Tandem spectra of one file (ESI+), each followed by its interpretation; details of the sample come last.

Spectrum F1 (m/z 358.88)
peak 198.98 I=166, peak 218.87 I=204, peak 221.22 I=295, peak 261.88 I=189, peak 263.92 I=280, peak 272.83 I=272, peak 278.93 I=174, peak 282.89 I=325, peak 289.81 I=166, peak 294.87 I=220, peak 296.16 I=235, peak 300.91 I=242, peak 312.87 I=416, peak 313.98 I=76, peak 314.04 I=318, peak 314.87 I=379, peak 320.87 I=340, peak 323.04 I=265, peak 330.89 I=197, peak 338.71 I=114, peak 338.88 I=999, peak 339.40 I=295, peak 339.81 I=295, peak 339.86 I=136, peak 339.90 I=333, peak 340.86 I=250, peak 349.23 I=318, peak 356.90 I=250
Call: Reads as inorganic or metal-containing ion. (p = 0.65). RT 49.6 min.

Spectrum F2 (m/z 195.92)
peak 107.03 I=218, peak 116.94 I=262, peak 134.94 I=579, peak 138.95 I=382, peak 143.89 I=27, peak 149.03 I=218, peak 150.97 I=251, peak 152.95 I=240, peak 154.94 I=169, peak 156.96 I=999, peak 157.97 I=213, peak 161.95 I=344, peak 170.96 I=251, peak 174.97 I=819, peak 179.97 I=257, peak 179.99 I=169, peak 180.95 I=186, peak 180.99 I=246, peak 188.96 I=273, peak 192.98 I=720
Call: Reads as inorganic or metal-containing ion. (p = 0.65). RT 49.6 min.

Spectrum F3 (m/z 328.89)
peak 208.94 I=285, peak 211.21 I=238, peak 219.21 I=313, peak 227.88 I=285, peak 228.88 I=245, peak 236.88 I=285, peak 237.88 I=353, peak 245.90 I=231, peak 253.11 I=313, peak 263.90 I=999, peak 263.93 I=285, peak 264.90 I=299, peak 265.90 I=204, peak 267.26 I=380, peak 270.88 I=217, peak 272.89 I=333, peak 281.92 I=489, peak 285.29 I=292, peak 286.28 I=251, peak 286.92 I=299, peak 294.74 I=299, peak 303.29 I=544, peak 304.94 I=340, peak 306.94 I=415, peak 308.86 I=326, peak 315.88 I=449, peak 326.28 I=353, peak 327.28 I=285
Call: Reads as inorganic or metal-containing ion. (p = 0.65). RT 49.8 min.

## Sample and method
Acquired on: maXis
Material: plant feed
Run type: medium control
Dose: 8 mg per 100 uL
Dataset: Autism MIA mouse model 20140808
Tags: proteomics
